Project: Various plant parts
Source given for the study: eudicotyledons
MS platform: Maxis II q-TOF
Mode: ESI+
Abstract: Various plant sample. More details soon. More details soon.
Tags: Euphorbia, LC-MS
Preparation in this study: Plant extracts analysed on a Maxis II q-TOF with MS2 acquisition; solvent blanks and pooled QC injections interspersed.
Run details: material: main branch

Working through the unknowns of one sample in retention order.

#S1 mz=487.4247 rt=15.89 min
strong (>30%): 121.101 [C9H13+] 123.116 [C9H15+] 149.131 [C11H17+] 203.179 [C15H23+] 231.212 [C17H27+] 409.381 410.384 427.395 [C30H51O+ (CH4N2O lost)]
medium (5-30%): 163.145 [C7H19N2O2+] 177.162 [C13H21+]
-> Ion formula probably C31H55N2O2+. Another ion of the same compound would help confirm this. Confidence 0.70.

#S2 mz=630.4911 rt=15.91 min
strong (>30%): 241.069 [C11H13O6+] 297.131 [C15H21O6+]
medium (5-30%): 221.043 [C11H9O5+] 223.058 [C11H11O5+] 239.053 [C11H11O6+] 242.073 295.115 [C15H19O6+] 315.143 [C15H23O7+] 371.205 427.267
-> Ion formula probably C35H68NO8+. Confidence 0.56.

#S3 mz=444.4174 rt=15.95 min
strong (>30%): 191.180 [C14H23+] 409.382 [C30H49+ (H2O + NH3 lost)] 410.385 427.392 [C30H51O+ (NH3 lost)]
medium (5-30%): 109.102 [C8H13+] 177.165 [C13H21+] 407.367 425.376 428.394 429.403
-> Likely formula C30H50O ([M+NH4]+, ion C30H54NO+). Class: Prenol lipids. Confidence 0.85.

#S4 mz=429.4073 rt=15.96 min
strong (>30%): 149.133 [C11H17+] 191.178 [C14H23+] 205.194 [C15H25+] 427.393 429.407 [precursor]
medium (5-30%): 95.087 109.100 [C8H13+] 123.116 [C9H15+] 137.132 [C10H17+] 219.206
-> Ion formula C30H53O+; adduct and structure open. This scan alone may not settle the call. Confidence 0.97.

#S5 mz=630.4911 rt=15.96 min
strong (>30%): 241.069 [C11H13O6+] 297.132 [C15H21O6+] 315.142 [C15H23O7+]
medium (5-30%): 169.048 [C8H9O4+] 197.079 [C10H13O4+] 221.043 [C11H9O5+] 223.058 [C11H11O5+] 239.054 [C11H11O6+] 242.073 371.205
-> Ion formula probably C35H68NO8+. Confidence 0.56.

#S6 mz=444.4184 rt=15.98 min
strong (>30%): 409.381 [C30H49+ (H2O + NH3 lost)] 410.384 427.392 [C30H51O+ (NH3 lost)]
medium (5-30%): 177.162 [C13H21+] 229.193 [C17H25+] 231.211 [C17H27+] 407.366 425.377 426.378 428.395
-> Likely formula C30H50O ([M+NH4]+, ion C30H54NO+). Class: Prenol lipids. Confidence 0.84.

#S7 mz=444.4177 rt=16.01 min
strong (>30%): 409.381 [C30H49+ (H2O + NH3 lost)] 410.384 425.376 427.391 [C30H51O+ (NH3 lost)]
medium (5-30%): 177.162 [C13H21+] 231.210 [C17H27+] 407.365 408.368 426.380 428.395
-> Likely formula C30H50O ([M+NH4]+, ion C30H54NO+). Class: Prenol lipids. Confidence 0.83.

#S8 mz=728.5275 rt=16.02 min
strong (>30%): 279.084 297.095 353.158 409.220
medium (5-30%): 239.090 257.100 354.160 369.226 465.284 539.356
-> Tentative formulas, best first: C40H75NO8P+ (100% of fragment height). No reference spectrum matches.
